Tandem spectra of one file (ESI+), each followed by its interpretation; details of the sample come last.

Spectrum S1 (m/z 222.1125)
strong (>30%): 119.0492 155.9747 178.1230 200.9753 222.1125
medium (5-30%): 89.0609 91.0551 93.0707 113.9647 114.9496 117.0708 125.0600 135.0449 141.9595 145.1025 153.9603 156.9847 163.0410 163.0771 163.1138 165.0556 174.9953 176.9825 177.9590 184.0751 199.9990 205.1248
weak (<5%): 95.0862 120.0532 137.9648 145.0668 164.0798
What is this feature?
Ion formula C12H16NO3+; adduct and structure open. Much of the strong signal is not assigned to this ion. Retention time: 104 s.

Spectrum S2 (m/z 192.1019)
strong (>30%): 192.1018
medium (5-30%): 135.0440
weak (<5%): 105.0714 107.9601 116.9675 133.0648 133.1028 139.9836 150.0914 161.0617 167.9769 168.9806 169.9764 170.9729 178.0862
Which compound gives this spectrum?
Ion formula C11H14NO2+; adduct and structure open. This scan alone may not settle the call. Retention time: 112 s.
Annotated peaks: m/z 133.0648 C9H9O+ (loss of C2H5NO); m/z 135.0440 C8H7O2+ (loss of C3H7N); m/z 150.0914 C9H12NO+ (loss of C2H2O); m/z 178.0862 C10H12NO2+ (loss of CH2); m/z 192.1018 C11H14NO2+ (precursor)

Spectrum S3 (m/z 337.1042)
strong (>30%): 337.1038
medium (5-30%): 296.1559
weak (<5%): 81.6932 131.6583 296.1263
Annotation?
Ion formula C18H18NaO5+; adduct and structure open. This ion alone may not settle the call. Retention time: 113 s.

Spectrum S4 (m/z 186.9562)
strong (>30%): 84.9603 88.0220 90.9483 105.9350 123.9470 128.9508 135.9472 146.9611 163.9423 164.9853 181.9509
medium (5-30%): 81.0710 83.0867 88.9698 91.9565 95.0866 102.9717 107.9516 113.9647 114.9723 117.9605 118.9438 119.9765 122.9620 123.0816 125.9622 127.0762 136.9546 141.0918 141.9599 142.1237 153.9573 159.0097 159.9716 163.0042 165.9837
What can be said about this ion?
Reads as inorganic or metal-containing ion. Retention time: 114 s.

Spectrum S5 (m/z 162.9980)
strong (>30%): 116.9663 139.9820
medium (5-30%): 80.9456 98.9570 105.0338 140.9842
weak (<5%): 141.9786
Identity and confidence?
Reads as inorganic or metal-containing ion. Retention time: 120 s.

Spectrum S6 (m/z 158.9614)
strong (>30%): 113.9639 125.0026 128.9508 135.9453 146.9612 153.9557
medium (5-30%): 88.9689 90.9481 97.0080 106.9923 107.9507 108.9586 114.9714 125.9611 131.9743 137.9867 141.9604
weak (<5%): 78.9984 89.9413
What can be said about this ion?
Reads as inorganic or metal-containing ion. Retention time: 124 s.

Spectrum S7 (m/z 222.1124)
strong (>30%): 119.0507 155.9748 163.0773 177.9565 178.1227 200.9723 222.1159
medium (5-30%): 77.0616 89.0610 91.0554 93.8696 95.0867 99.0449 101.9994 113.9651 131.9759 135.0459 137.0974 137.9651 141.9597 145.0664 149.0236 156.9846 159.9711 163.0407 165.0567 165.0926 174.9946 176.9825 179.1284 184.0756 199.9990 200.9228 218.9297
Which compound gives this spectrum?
Neutral losses: CO2 to 178.1227. Fragments with one fitting formula: 99.0449 C5H7O2+. Retention time: 125 s.

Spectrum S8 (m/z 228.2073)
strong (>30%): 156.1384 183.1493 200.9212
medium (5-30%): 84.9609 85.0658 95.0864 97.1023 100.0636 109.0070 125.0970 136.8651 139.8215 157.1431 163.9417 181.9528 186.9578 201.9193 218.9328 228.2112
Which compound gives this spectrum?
Best ion formula, uncertain: C12H26N3O+. This spectrum alone may not be enough to confirm it. Retention time: 129 s.
Annotated peaks: m/z 85.0658 C5H9O+; m/z 95.0864 C7H11+; m/z 97.1023 C7H13+; m/z 125.0970 C8H13O+; m/z 156.1384 C9H18NO+ (loss of C3H8N2); m/z 183.1493 C10H19N2O+ (loss of C2H7N)

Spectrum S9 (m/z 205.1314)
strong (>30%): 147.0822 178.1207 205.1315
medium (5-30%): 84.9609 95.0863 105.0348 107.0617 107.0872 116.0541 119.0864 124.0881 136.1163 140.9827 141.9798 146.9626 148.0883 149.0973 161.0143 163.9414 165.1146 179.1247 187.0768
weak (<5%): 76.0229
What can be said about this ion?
Best ion formula, uncertain: C10H18N2NaO+. This ion alone may not settle the call. Retention time: 130 s.

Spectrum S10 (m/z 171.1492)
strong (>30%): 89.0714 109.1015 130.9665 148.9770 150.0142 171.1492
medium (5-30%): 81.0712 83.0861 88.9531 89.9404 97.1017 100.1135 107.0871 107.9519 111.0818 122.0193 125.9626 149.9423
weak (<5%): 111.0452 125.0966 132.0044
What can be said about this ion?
Best ion formula, uncertain: C9H19N2O+. Retention time: 131 s.

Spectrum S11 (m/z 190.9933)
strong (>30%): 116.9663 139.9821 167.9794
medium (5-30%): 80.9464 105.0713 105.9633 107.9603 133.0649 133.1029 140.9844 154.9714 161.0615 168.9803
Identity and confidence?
Reads as inorganic or metal-containing ion. Retention time: 132 s.

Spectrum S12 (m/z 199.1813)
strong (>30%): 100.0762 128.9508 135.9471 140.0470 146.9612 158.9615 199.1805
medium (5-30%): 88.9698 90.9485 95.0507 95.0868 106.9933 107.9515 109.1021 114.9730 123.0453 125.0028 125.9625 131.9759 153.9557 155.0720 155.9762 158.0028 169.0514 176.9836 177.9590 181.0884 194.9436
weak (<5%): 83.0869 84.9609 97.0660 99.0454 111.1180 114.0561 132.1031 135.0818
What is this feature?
Best ion formula, uncertain: C11H23N2O+. This spectrum alone may not be enough to confirm it. Much of the strong signal is not assigned to this ion. Retention time: 132 s.

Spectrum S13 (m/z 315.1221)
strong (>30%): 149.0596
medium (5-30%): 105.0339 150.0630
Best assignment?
Likely Diethylene glycol dibenzoate, O=C(OCCOCCOC(=O)c1ccccc1)c1ccccc1 or a close isomer (C18H18O5, [M+H]+). Retention time: 138 s.
Structure candidates for C18H18O5 [M+H]+, most likely first: Diethylene glycol dibenzoate, O=C(OCCOCCOC(=O)c1ccccc1)c1ccccc1 (42%); none of these (58%)
Annotated peaks: m/z 105.0339 C7H5O+; m/z 149.0596 C9H9O2+

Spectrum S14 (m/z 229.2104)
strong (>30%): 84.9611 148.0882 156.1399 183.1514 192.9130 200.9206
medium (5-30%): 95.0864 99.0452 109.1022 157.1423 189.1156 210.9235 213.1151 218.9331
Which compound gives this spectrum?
Best ion formula, uncertain: C12H26N3O+. What was isolated is the M+1 isotope of that ion. Retention time: 139 s.

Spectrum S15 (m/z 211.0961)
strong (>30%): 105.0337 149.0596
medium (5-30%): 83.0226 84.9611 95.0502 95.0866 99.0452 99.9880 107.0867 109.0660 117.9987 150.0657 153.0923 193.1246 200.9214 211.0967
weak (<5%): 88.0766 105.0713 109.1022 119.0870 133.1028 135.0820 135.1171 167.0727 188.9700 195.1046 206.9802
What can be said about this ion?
Tentatively 2-(2-Hydroxyethoxy)ethyl benzoate, O=C(OCCOCCO)c1ccccc1 or a related isomer (C11H14O4, [M+H]+). Retention time: 140 s.
Structure candidates for C11H14O4 [M+H]+, most likely first: 2-(2-Hydroxyethoxy)ethyl benzoate, O=C(OCCOCCO)c1ccccc1 (43%); none of these (57%)
Annotated peaks: m/z 95.0502 C6H7O+; m/z 95.0866 C7H11+; m/z 99.0452 C5H7O2+; m/z 105.0337 C7H5O+; m/z 107.0867 C8H11+; m/z 109.0660 C7H9O+; m/z 109.1022 C8H13+; m/z 149.0596 C9H9O2+ (loss of C2H6O2); m/z 153.0923 C9H13O2+ (loss of C2H2O2); m/z 211.0967 C11H15O4+ (precursor)

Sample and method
MS platform: Q Exactive
Study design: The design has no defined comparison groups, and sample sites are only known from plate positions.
Run type: blank
Method: Q Exactive, data-dependent MS/MS
Data set: Wide MS Course Human Habitat Group 1
